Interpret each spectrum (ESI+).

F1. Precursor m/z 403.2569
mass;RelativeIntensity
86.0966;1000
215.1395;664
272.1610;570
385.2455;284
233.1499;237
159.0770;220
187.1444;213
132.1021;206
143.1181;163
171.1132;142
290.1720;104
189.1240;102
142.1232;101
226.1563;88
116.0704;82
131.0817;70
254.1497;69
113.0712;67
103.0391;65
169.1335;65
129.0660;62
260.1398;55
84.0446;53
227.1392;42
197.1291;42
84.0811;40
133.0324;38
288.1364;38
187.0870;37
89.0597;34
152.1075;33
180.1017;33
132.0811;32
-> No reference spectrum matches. Candidate ion formulas, none certain: C18H35N4O6+ (100% of fragment height). Precursor loses H2O to 385.2455. By mass alone: 171.1132 C8H15N2O2+, 159.0770 C6H11N2O3+, 143.1181 C7H15N2O+, 142.1232 C8H16NO+, 132.1021 C6H14NO2+, 131.0817 C5H11N2O2+, 129.0660 C5H9N2O2+, 116.0704 C5H10NO2+, 113.0712 C5H9N2O+, 103.0391 C4H7O3+, 86.0966 C5H12N+, 84.0446 C4H6NO+. It comes off at 128 s.

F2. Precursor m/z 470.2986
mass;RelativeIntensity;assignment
213.1236;1000;C10H17N2O3+
229.1550;946;C11H21N2O3+
86.0967;482;C5H12N+
116.0706;204;C5H10NO2+
131.1181;119;C6H15N2O+
197.1284;107;C10H17N2O2+
225.1231;92;C11H17N2O3+
183.1491;79;C10H19N2O+
187.1085;78;C8H15N2O3+
110.0714;71;C5H8N3+
198.1319;69;
242.1503;63;C11H20N3O3+
126.0552;60;C6H8NO2+
136.0759;52;C8H10NO+
226.1246;48;
120.0811;46;C8H10N+
98.0603;41;C5H8NO+
84.0447;34;
227.1038;33;
127.0586;32;
-> Tentative composition C22H40N5O6+. Estimated probability 0.81. It comes off at 129 s.

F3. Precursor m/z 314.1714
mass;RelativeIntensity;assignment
154.1229;1000;C9H16NO+
182.1178;884;C10H16NO2+
133.0319;139;
116.0709;77;C5H10NO2+
86.0965;71;C5H12N+
215.1391;53;C10H19N2O3+ (C4H5NO2 lost)
230.1137;39;
268.1297;38;
251.1507;35;
209.1278;30;
-> Tentative composition C14H24N3O5+. Estimated probability 0.76. It comes off at 129 s.
Chance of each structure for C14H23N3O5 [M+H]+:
- CCCCC(=O)N1CCCC1C(=O)NC(CC(N)=O)C(=O)O (in silico): 0.04
- CCC(C)C(=O)N1CCCC1C(=O)NC(CC(N)=O)C(=O)O (in silico): 0.04
- CC(C)CC(=O)N1CCCC1C(=O)NC(CC(N)=O)C(=O)O (in silico): 0.03
- something else: 0.89

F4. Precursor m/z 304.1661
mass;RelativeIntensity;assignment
197.0811;1000;
121.0286;666;C7H5O2+
188.0708;648;C11H10NO2+
205.0976;440;C11H13N2O2+ (C5H9NO lost)
304.1659;191;C16H22N3O3+ (precursor)
153.0912;185;C9H13O2+
159.0920;128;C10H11N2+
287.1389;111;C16H19N2O3+ (NH3 lost)
179.0701;105;C10H11O3+
133.0321;82;
146.0599;70;C9H8NO+
144.0812;68;C10H10N+
86.0967;44;C5H12N+
130.0652;43;C9H8N+
170.0598;33;
127.0869;32;
132.0807;31;
95.0492;31;
-> The ion is C16H22N3O3+. Class: Carboxylic acids and derivatives. Estimated probability 1.00. It comes off at 130 s.

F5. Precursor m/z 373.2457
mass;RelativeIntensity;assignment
86.0966;1000;C5H12N+
132.1021;407;C6H14NO2+
196.1447;344;C10H18N3O+
242.1503;302;C11H20N3O3+
197.1287;283;C10H17N2O2+
355.2344;200;C17H31N4O4+ (H2O lost)
214.1555;133;C10H20N3O2+
131.1181;119;C6H15N2O+
224.1402;112;C11H18N3O2+
83.0606;93;C4H7N2+
311.1612;89;
84.0447;88;C4H6NO+
225.1233;84;C11H17N2O3+
129.0660;79;C5H9N2O2+
116.0708;62;C5H10NO2+
243.1345;50;C11H19N2O4+
208.0967;39;
203.1395;33;
141.0661;33;
286.1049;31;
302.1513;31;
141.1024;30;
-> Tentatively Gln-Leu-Ile, CCC(C)C(NC(=O)C(CC(C)C)NC(=O)C(N)CCC(N)=O)C(=O)O or a related isomer (C17H32N4O5, [M+H]+). Estimated probability 0.51. It comes off at 130 s.

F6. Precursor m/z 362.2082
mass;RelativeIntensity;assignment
247.1444;1000;C14H19N2O2+
120.0809;913;C8H10N+
116.0707;698;C5H10NO2+
263.1393;488;C14H19N2O3+ (C5H9NO lost)
230.1179;320;C14H16NO2+
100.0758;132;C5H10NO+
201.1389;114;C13H17N2+
362.2077;110;C19H28N3O4+ (precursor)
131.0492;80;C9H7O+
202.1228;77;C13H16NO+
345.1812;70;C19H25N2O4+ (NH3 lost)
-> Tentatively Val-Phe-Pro, CC(C)C(N)C(=O)NC(Cc1ccccc1)C(=O)N1CCCC1C(=O)O or a related isomer (C19H27N3O4, [M+H]+). Class: Carboxylic acids and derivatives. Estimated probability 0.52. It comes off at 130 s.

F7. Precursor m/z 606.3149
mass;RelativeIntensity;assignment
215.1394;1000;C10H19N2O3+
86.0968;445;C5H12N+
159.1131;251;C7H15N2O2+
136.0759;246;C8H10NO+
293.1131;210;C14H17N2O5+
120.0816;160;C8H10N+
187.1084;158;C8H15N2O3+
247.1454;145;C14H19N2O2+
265.1198;138;C13H17N2O4+
173.1290;132;C8H17N2O2+
116.0712;128;C5H10NO2+
160.1172;119;
213.1245;117;C10H17N2O3+
362.2098;108;
263.1401;102;C14H19N2O3+
110.0717;101;C5H8N3+
202.1273;84;
314.2060;84;
169.1342;73;C9H17N2O+
185.1651;67;C10H21N2O+
362.1692;65;
217.1369;62;
370.2171;60;
483.3018;58;
201.1249;56;
87.1002;52;
251.1810;49;C19H23+
230.1191;47;
188.1118;46;
455.5356;45;
154.9008;37;
298.1882;37;
84.0453;36;
87.0556;36;
106.0277;31;
-> Ion C29H44N5O9+, likely [M+H]+ of C29H43N5O9; structure open. Class: Polypeptides. A better scan would help confirm this. Estimated probability 0.89. It comes off at 131 s.
Chance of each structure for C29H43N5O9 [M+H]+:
- CC(C)C(NC(=O)C1CCCN1C(=O)C(NC(=O)C(CCC(=O)O)NC(=O)C(N)Cc1ccc(O)cc1)C(C)C)C(=O)O (in silico): 0.16
- something else: 0.84

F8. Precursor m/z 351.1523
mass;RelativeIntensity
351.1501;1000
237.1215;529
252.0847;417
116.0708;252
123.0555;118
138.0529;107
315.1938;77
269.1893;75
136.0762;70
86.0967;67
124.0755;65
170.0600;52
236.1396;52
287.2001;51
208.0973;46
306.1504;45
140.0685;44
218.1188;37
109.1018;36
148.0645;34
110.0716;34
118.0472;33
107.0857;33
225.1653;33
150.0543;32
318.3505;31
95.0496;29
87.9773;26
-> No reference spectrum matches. No formula scored well. By mass alone: 136.0762 C8H10NO+, 123.0555 C6H7N2O+, 116.0708 C5H10NO2+, 109.1018 C8H13+, 107.0857 C8H11+, 95.0496 C6H7O+, 86.0967 C5H12N+. It comes off at 132 s.

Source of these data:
Organism or sample type: Mus musculus
MS platform: Q Exactive
Material: feces
Study: IHCair BSH mouse fecal QE
Repository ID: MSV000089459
